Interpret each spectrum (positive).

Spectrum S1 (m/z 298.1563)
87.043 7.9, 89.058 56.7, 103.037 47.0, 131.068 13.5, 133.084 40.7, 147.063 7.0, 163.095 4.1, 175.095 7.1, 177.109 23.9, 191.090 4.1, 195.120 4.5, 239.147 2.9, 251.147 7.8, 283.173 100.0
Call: Fragments with one fitting formula: 89.058 C4H9O2+, 87.043 C4H7O2+. Possible markers: 89.058 (polyethylene glycol unit). Formula: undetermined. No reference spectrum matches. Retention time: 147 s.

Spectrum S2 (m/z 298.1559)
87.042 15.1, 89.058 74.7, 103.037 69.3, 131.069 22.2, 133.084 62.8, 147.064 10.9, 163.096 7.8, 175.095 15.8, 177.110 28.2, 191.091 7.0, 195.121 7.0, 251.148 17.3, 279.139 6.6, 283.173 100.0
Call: Fragments with one fitting formula: 89.058 C4H9O2+, 87.042 C4H7O2+. Possible markers: 89.058 (polyethylene glycol unit). Formula: undetermined. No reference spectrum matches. Retention time: 148 s.

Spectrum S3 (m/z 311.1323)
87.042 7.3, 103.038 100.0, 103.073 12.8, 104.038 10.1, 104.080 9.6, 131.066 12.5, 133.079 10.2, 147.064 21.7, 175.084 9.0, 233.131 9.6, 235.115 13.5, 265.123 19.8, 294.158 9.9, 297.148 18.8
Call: Tentative composition C12H23O9+. Retention time: 149 s.

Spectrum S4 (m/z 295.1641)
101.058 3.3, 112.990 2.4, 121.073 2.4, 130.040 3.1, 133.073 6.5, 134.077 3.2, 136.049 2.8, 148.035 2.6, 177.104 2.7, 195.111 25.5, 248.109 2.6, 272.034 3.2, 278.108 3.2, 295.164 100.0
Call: Tentative composition C15H23N2O4+. Retention time: 151 s.
Candidates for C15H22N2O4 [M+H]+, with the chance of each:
  CC(C)(C)OC(=O)NC(CO)C(=O)NCc1ccccc1: 0.22
  Cc1cc(OCCC2(O)COC2)nc(N2CCOCC2)c1: 0.05
  none of these: 0.73

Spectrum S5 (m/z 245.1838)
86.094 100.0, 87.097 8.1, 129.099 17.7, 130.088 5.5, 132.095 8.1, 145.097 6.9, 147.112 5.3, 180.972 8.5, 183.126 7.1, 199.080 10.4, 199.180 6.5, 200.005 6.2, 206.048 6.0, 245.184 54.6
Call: Ion C12H25N2O3+, likely [M+H]+ of C12H24N2O3; structure open. Class: Carboxylic acids and derivatives. Retention time: 151 s.
Candidates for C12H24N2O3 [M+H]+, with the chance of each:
  Leucylleucine, CC(C)CC(N)C(=O)NC(CC(C)C)C(=O)O: 0.13
  H-Leu-Ile-OH, CCC(C)C(NC(=O)C(N)CC(C)C)C(=O)O: 0.08
  none of these: 0.79

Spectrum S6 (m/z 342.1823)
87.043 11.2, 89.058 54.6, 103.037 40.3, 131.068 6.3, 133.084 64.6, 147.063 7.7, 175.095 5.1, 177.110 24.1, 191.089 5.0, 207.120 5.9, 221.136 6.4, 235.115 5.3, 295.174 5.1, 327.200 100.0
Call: Reads as magnesium adduct ion (MgC18H28N3S+). Retention time: 155 s.

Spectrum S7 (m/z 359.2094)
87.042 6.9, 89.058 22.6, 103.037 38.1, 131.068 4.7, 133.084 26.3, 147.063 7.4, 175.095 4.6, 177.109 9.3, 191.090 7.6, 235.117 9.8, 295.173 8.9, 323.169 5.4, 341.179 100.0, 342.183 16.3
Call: Reads as magnesium adduct ion (MgC17H35O4S+). Retention time: 156 s.

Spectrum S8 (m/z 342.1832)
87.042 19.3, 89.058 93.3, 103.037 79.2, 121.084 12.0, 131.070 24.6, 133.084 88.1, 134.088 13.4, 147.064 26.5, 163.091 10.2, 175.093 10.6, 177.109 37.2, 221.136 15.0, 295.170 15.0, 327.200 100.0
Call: Reads as magnesium adduct ion (MgC18H28N3S+). Retention time: 157 s.

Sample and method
Organism or sample type: Homo sapiens
MS platform: maXis impact HD
Study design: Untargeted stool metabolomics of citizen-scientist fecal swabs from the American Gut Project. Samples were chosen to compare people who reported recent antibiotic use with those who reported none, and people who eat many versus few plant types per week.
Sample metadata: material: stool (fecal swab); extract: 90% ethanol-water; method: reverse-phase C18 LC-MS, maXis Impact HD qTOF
Title: American Gut Phase 1 - Metabolomics
